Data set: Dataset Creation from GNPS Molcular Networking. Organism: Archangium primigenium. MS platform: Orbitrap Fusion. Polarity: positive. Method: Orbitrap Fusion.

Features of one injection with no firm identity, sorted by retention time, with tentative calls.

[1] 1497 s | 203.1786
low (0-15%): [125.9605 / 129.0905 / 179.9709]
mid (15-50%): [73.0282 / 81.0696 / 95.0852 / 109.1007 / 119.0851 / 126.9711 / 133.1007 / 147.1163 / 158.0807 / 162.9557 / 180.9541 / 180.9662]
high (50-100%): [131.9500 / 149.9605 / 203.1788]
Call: Ion formula C15H23+; adduct and structure open. Much of the strong signal is not assigned to this ion.

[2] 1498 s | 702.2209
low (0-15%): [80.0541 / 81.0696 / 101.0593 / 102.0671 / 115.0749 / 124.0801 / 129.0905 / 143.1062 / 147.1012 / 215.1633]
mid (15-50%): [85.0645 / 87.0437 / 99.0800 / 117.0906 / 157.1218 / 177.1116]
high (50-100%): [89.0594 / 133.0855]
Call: Formula candidates: C30H40NO18+ 0.89. If right, neutral C30H36O18, [M+NH4]+. If C30H40NO18+: fragments: 215.1633 C12H23O3+, 177.1116 C8H17O4+, 157.1218 C9H17O2+, 147.1012 C7H15O3+, 143.1062 C8H15O2+, 129.0905 C7H13O2+, 117.0906 C6H13O2+, 115.0749 C6H11O2+, 101.0593 C5H9O2+, 99.0800 C6H11O+, 89.0594 C4H9O2+, 87.0437 C4H7O2+, 85.0645 C5H9O+, 81.0696 C6H9+. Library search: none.

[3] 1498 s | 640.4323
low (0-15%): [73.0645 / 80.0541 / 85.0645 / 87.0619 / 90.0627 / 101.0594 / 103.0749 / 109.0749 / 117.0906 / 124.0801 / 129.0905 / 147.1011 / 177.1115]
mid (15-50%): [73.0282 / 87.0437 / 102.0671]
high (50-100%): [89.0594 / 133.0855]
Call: Small ions: 147.1011 C7H15O3+, 129.0905 C7H13O2+, 103.0749 C5H11O2+, 101.0594 C5H9O2+, 89.0594 C4H9O2+, 87.0437 C4H7O2+, 85.0645 C5H9O+, 73.0645 C4H9O+, 73.0282 C3H5O2+. Formula candidates: C35H63NO7P+ 0.28. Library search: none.

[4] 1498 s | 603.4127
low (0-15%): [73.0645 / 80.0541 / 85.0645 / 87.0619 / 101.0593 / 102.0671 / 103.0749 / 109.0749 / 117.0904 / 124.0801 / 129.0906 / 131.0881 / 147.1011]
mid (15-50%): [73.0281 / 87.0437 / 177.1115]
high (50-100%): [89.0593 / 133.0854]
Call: Small ions: 147.1011 C7H15O3+, 129.0906 C7H13O2+, 103.0749 C5H11O2+, 101.0593 C5H9O2+, 89.0593 C4H9O2+, 87.0437 C4H7O2+, 85.0645 C5H9O+, 73.0645 C4H9O+, 73.0281 C3H5O2+. No formula scored well. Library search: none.

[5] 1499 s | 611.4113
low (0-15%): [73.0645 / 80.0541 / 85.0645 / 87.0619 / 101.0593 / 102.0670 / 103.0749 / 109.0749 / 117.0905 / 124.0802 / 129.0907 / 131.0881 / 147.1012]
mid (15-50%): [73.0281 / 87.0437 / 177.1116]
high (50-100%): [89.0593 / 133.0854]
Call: Small ions: 147.1012 C7H15O3+, 129.0907 C7H13O2+, 103.0749 C5H11O2+, 101.0593 C5H9O2+, 89.0593 C4H9O2+, 87.0437 C4H7O2+, 85.0645 C5H9O+, 73.0645 C4H9O+, 73.0281 C3H5O2+. No formula scored well. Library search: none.

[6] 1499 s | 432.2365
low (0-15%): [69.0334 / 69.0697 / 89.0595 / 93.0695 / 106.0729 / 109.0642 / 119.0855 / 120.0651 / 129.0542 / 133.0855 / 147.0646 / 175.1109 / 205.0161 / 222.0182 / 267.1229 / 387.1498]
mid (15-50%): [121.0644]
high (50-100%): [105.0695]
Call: Ion C24H34NO6+, likely [M+NH4]+ of C24H30O6; structure open.
Ranked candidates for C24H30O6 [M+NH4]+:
Cc1ccc(C2OC3COC(c4ccc(C(C)C)cc4)OC3C(C(O)CO)O2)cc1 (in silico) 0.11
other 0.89
Assigned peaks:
69.0697: C5H9+
105.0695: C8H9+
121.0644: C8H9O+
129.0542: C6H9O3+
147.0646: C6H11O4+

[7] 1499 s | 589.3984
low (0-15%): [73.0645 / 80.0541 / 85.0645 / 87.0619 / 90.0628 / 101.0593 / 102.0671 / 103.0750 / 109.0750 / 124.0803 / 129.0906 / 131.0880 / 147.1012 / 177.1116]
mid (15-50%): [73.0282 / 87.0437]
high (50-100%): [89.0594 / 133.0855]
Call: Small ions: 147.1012 C7H15O3+, 129.0906 C7H13O2+, 103.0750 C5H11O2+, 101.0593 C5H9O2+, 89.0594 C4H9O2+, 87.0437 C4H7O2+, 85.0645 C5H9O+, 73.0645 C4H9O+, 73.0282 C3H5O2+. No formula scored well. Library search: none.

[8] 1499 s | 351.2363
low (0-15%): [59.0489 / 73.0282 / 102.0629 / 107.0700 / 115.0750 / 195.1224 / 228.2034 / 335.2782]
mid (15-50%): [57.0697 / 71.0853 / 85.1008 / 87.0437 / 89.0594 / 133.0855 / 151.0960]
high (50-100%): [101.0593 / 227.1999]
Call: Ion C17H35O7+, likely [M+H]+ of C17H34O7; structure open.
Assigned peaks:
57.0697: C4H9+
59.0489: C3H7O+
71.0853: C5H11+
73.0282: C3H5O2+
85.1008: C6H13+
87.0437: C4H7O2+
89.0594: C4H9O2+
101.0593: C5H9O2+
115.0750: C6H11O2+
151.0960: C6H15O4+
195.1224: C8H19O5+
227.1999: C14H27O2+

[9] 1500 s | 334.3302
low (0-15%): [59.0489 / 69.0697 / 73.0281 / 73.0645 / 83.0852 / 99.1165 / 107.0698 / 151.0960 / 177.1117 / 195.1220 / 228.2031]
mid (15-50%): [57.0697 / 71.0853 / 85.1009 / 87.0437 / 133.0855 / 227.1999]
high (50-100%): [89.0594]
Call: Ion C19H44NO3+, likely [M+NH4]+ of C19H40O3; structure open.
Ranked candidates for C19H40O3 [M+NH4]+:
2-(2-pentadecoxyethoxy)ethanol, CCCCCCCCCCCCCCCOCCOCCO 0.46
other 0.54
Assigned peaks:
57.0697: C4H9+
59.0489: C3H7O+
71.0853: C5H11+
73.0281: C3H5O2+
73.0645: C4H9O+
83.0852: C6H11+
85.1009: C6H13+
87.0437: C4H7O2+
107.0698: C4H11O3+

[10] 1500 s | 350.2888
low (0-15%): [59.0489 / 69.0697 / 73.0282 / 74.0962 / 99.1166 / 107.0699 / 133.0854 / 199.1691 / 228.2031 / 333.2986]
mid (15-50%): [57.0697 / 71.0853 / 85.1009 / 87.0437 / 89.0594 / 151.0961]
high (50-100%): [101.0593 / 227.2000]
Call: Ion C18H40NO5+, likely [M+NH4]+ of C18H36O5; structure open.
Ranked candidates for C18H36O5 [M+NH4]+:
2-[2-(2-hydroxyethoxy)ethoxy]ethyl dodecanoate, CCCCCCCCCCCC(=O)OCCOCCOCCO 0.23
other 0.77
Assigned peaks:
57.0697: C4H9+
59.0489: C3H7O+
71.0853: C5H11+
85.1009: C6H13+
87.0437: C4H7O2+
101.0593: C5H9O2+
151.0961: C6H15O4+

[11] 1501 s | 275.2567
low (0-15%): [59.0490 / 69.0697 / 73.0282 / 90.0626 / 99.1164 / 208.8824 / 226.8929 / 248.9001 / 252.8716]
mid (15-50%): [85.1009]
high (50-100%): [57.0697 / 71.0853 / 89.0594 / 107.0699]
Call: Likely 2-(2-dodecoxyethoxy)ethanol, CCCCCCCCCCCCOCCOCCO or a close isomer (C16H34O3, [M+H]+).
Ranked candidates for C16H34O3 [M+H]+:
2-(2-dodecoxyethoxy)ethanol, CCCCCCCCCCCCOCCOCCO 0.77
other 0.23
Assigned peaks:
57.0697: C4H9+
59.0490: C3H7O+
71.0853: C5H11+
73.0282: C3H5O2+
85.1009: C6H13+
107.0699: C4H11O3+

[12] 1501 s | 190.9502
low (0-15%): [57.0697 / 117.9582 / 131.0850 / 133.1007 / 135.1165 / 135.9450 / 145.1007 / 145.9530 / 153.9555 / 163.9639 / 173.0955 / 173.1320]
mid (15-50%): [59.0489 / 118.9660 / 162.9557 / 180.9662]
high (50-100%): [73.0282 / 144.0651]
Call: Precursor loses CO to 162.9557. No formula scored well. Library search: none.

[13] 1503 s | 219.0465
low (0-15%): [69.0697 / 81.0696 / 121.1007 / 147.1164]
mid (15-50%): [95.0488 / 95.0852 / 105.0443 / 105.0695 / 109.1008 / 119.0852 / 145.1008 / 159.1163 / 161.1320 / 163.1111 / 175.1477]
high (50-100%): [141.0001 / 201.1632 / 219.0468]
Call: Diphenylsulfone, O=S(=O)(c1ccccc1)c1ccccc1; C12H10O2S, [M+H]+. No standard was run.

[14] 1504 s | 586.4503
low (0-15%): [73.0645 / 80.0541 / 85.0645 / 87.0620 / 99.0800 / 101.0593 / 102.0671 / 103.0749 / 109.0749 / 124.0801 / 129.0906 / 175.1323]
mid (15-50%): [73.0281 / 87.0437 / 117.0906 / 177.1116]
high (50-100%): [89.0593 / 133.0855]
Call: Best ion formula, uncertain: C29H64NO10+.
Assigned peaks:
73.0281: C3H5O2+
73.0645: C4H9O+
85.0645: C5H9O+
87.0437: C4H7O2+
89.0593: C4H9O2+
99.0800: C6H11O+
101.0593: C5H9O2+
103.0749: C5H11O2+
117.0906: C6H13O2+
129.0906: C7H13O2+
175.1323: C9H19O3+
177.1116: C8H17O4+

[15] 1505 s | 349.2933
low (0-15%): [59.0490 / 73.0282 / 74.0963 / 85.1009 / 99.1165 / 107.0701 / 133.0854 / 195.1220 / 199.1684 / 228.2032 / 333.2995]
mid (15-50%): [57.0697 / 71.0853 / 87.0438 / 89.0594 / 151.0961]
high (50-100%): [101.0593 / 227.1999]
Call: Best ion formula, uncertain: C19H41O5+.
Assigned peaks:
57.0697: C4H9+
59.0490: C3H7O+
71.0853: C5H11+
85.1009: C6H13+
87.0438: C4H7O2+
101.0593: C5H9O2+
151.0961: C6H15O4+
